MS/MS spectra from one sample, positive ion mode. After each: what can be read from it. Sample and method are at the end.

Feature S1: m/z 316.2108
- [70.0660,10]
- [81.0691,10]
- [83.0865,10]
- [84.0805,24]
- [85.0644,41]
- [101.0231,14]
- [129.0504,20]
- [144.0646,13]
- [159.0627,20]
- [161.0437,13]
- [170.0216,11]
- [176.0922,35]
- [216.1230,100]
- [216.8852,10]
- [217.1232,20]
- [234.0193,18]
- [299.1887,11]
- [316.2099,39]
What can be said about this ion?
Ion C16H30NO5+, likely [M+H]+ of C16H29NO5; structure open. Estimated probability 0.88. It comes off at 8.7 min.
Candidates for C16H29NO5 [M+H]+, with the chance of each: COC(=O)CCC(=O)OCCN1C(C)(C)CC(O)CC1(C)C: 0.44 | C=C(CC(=O)OC)OOCCN1C(C)(C)CC(O)CC1(C)C: 0.15 | none of these: 0.41
Annotated peaks: 316.2099 C16H30NO5+ (precursor) | 217.1232 C14H17O2+ loss of C2H13NO3 | 216.1230 C10H18NO4+ loss of C6H12O | 176.0922 C7H14NO4+ loss of C9H16O | 161.0437 C6H9O5+ loss of C10H21N | 144.0646 C6H10NO3+ loss of C10H20O2 | 101.0231 C4H5O3+ | 85.0644 C5H9O+ | 84.0805 C5H10N+ | 81.0691 C6H9+ | 70.0660 C4H8N+

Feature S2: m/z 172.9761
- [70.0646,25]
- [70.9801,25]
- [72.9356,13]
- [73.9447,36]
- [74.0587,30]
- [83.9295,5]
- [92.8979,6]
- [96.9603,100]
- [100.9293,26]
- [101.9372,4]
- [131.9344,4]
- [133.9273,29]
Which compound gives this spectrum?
Reads as inorganic or metal-containing ion. Estimated probability 0.65. It comes off at 8.7 min.

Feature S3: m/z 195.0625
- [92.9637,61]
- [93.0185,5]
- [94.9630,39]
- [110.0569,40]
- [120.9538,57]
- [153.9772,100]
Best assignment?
Tentative composition C8H12NaO4+. Much of the strong signal is not assigned to this ion. It comes off at 8.7 min.

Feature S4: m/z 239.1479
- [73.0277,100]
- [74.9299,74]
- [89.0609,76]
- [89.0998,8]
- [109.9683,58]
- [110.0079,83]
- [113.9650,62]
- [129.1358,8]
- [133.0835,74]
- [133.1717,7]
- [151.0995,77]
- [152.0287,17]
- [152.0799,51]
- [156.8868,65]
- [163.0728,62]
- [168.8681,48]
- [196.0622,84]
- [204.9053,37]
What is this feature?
Tentative composition C10H23O6+. A better scan would help confirm this. Much of the strong signal is not assigned to this ion. It comes off at 8.7 min.

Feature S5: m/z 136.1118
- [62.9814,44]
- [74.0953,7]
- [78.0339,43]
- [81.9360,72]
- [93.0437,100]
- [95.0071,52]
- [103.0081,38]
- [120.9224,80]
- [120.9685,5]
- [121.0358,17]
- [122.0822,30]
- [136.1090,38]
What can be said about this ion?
Tentative composition C9H14N+. Much of the strong signal is not assigned to this ion. It comes off at 8.7 min.

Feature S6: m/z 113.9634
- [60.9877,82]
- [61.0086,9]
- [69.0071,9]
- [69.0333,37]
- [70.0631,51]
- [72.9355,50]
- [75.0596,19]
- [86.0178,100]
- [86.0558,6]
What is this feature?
Reads as inorganic or metal-containing ion. A better scan would help confirm this. Estimated probability 0.76. It comes off at 8.7 min.

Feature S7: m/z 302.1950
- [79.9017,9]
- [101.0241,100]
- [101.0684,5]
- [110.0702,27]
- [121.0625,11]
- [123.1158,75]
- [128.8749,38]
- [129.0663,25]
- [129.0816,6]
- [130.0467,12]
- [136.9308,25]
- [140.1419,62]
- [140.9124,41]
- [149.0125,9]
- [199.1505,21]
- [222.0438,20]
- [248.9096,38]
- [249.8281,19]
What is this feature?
Tentative composition C15H28NO5+. A better scan would help confirm this. Much of the strong signal is not assigned to this ion. It comes off at 8.7 min.

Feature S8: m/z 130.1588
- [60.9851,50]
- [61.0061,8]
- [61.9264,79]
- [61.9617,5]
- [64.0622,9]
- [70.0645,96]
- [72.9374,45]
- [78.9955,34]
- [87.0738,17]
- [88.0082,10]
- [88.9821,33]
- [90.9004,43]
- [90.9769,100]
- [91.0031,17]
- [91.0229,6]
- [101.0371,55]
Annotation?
The ion is C8H20N+. Much of the strong signal is not assigned to this ion. It comes off at 8.8 min.

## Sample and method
Sample origin: Homo sapiens
Mass spectrometer: 6540 Q-TOF LC/MS
Treatment: IL-12/IL-18 cytokines
Time: 16 h
Material: MAIT cells (CD161+ TCR Va7.2+), intracellular extract
Title: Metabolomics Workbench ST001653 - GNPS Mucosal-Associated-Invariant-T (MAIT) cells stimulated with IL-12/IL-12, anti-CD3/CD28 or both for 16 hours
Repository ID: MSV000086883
